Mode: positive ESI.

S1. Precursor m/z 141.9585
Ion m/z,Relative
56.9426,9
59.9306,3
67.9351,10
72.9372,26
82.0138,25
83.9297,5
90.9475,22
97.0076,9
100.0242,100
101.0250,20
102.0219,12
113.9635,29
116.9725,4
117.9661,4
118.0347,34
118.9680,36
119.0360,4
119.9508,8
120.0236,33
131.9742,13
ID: Likely inorganic or metal-containing ion. (p = 0.80). Retention 0.2 min.

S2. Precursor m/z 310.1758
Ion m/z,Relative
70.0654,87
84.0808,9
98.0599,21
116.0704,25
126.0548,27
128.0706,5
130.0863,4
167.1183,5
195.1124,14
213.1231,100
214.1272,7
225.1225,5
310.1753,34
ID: Main product ions: 213.1231 C10H17N2O3+, 126.0548 C6H8NO2+, 70.0654 C4H8N+. Likely Pro-Pro-Pro, O=C(O)C1CCCN1C(=O)C1CCCN1C(=O)C1CCCN1 or a close isomer (C15H23N3O4, [M+H]+). (p = 0.79). Retention 0.4 min.
Ranked candidates for C15H23N3O4 [M+H]+: Pro-Pro-Pro, O=C(O)C1CCCN1C(=O)C1CCCN1C(=O)C1CCCN1: 0.79 | something else: 0.21

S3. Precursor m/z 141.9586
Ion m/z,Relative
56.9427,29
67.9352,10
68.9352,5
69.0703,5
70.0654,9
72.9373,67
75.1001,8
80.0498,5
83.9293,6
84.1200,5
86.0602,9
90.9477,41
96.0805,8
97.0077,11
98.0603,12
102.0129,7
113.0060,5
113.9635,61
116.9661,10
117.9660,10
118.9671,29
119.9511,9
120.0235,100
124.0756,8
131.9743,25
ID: Likely inorganic or metal-containing ion. (p = 0.80). Retention 0.5 min.

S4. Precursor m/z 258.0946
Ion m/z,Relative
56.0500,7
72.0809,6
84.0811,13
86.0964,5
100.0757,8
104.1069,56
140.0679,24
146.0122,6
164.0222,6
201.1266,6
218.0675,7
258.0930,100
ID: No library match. Formula candidates: C9H17NNaO6+, score 0.34. Fragments with one fitting formula: 104.1069 C5H14NO+, 100.0757 C5H10NO+, 84.0811 C5H10N+. Often a marker: 104.1069 (choline), 84.0811 (lysine or pipecolate immonium); isomers are possible. Retention 0.5 min.

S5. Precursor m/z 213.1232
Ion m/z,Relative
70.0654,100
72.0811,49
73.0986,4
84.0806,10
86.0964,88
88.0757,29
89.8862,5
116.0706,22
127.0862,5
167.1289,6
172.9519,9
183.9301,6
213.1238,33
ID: Main product ions: 86.0964 C5H12N+, 70.0654 C4H8N+. [M+H]+ of C10H16N2O3; a weak lead is Pro-Pro, O=C(O)C1CCCN1C(=O)C1CCCN1 or something close to it. Class: Carboxylic acids and derivatives. (p = 0.62). Retention 0.6 min.
Ranked candidates for C10H16N2O3 [M+H]+: Pro-Pro, O=C(O)C1CCCN1C(=O)C1CCCN1: 0.62 | something else: 0.38

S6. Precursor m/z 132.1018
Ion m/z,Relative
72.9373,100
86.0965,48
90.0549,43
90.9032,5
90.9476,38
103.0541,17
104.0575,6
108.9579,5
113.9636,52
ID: Fragments: 90.0549 C3H8NO2+, 86.0965 C5H12N+. C6H14NO2+; most likely C6H13NO2 as [M+H]+. No structure assigned. Some main peaks are unassigned, so the spectrum may be mixed. Retention 0.6 min.

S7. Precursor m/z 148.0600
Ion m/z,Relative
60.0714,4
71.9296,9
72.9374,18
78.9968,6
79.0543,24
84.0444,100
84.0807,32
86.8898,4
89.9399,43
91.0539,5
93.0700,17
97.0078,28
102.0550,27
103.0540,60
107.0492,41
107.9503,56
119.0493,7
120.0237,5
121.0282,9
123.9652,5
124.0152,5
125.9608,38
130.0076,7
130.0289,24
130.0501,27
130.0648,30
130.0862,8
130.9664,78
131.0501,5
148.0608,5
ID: Fragment formulas: 130.0501 C5H8NO3+, 102.0550 C4H8NO2+, 84.0444 C4H6NO+. Likely glutamic acid, NC(CCC(=O)O)C(=O)O (C5H9NO4, [M+H]+). Some main peaks are unassigned, so the spectrum may be mixed. Retention 0.6 min.

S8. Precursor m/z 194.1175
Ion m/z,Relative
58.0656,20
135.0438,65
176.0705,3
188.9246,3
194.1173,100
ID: Fragments: 135.0438 C8H7O2+, 58.0656 C3H8N+. Tentatively (4-carboxyphenyl)methyl-trimethylazanium, C[N+](C)(C)Cc1ccc(C(=O)O)cc1 (C11H16NO2, [M]+). (p = 0.57). Retention 0.7 min.
Ranked candidates for C11H16NO2 [M]+: (4-carboxyphenyl)methyl-trimethylazanium, C[N+](C)(C)Cc1ccc(C(=O)O)cc1: 0.57 | (3-carboxyphenyl)methyl-trimethylazanium, C[N+](C)(C)Cc1cccc(C(=O)O)c1: 0.06 | something else: 0.37

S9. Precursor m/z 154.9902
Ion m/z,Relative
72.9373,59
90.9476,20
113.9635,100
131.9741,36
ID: Likely inorganic or metal-containing ion. (p = 0.80). Retention 0.7 min.

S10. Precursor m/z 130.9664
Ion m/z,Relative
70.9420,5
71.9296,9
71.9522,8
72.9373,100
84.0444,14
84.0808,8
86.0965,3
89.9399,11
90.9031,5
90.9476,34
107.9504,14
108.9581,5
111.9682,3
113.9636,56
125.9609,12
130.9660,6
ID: Likely inorganic or metal-containing ion. (p = 0.80). Retention 0.8 min.

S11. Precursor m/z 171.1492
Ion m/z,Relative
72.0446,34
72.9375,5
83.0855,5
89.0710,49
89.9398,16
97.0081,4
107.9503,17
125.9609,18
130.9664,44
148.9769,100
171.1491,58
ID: Fragments: 89.0710 C3H9N2O+, 72.0446 C3H6NO+. Ion formula probably C9H19N2O+. Some main peaks are unassigned, so the spectrum may be mixed. Retention 0.8 min.

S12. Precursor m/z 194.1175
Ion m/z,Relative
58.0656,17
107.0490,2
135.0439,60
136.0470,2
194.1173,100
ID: Tentatively (4-carboxyphenyl)methyl-trimethylazanium, C[N+](C)(C)Cc1ccc(C(=O)O)cc1 (C11H16NO2, [M]+). (p = 0.58). Retention 0.8 min.
Ranked candidates for C11H16NO2 [M]+: (4-carboxyphenyl)methyl-trimethylazanium, C[N+](C)(C)Cc1ccc(C(=O)O)cc1: 0.58 | (3-carboxyphenyl)methyl-trimethylazanium, C[N+](C)(C)Cc1cccc(C(=O)O)c1: 0.06 | something else: 0.36

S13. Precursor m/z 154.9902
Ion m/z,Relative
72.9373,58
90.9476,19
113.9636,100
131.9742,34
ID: Likely inorganic or metal-containing ion. (p = 0.80). Retention 0.9 min.

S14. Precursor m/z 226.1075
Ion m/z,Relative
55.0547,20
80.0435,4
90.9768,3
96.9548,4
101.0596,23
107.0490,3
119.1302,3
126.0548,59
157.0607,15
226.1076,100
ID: Ion formula probably C11H16NO4+. (p = 0.63). Retention 0.9 min.
Ranked candidates for C11H15NO4 [M+H]+: 5-(3-hydroxy-2-methyl-4-oxo-1-pyridinyl)pentanoic acid, Cc1c(O)c(=O)ccn1CCCCC(=O)O: 0.35 | something else: 0.65

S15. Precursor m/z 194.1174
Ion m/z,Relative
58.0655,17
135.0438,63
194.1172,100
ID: Peaks explained: 135.0438 C8H7O2+, 58.0655 C3H8N+. Tentatively (4-carboxyphenyl)methyl-trimethylazanium, C[N+](C)(C)Cc1ccc(C(=O)O)cc1 (C11H16NO2, [M]+). (p = 0.58). Retention 1.0 min.
Ranked candidates for C11H16NO2 [M]+: (4-carboxyphenyl)methyl-trimethylazanium, C[N+](C)(C)Cc1ccc(C(=O)O)cc1: 0.58 | (3-carboxyphenyl)methyl-trimethylazanium, C[N+](C)(C)Cc1cccc(C(=O)O)c1: 0.06 | something else: 0.36

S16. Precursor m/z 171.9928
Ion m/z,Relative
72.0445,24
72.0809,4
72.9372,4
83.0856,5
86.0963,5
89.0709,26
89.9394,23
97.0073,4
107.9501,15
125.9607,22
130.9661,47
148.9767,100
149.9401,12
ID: Likely inorganic or metal-containing ion. (p = 0.80). Retention 1.0 min.

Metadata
Organism or sample type: Rattus
MS platform: Q Exactive
Study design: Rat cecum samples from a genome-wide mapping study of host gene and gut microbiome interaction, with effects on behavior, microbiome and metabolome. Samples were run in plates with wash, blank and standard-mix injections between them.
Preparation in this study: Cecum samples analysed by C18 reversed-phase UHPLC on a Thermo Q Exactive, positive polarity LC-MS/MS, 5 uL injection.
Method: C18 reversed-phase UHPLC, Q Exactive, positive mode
Material: cecum
Dataset: SEED - Rat Cecum
Tags: SEED, CMI, rat, cecum
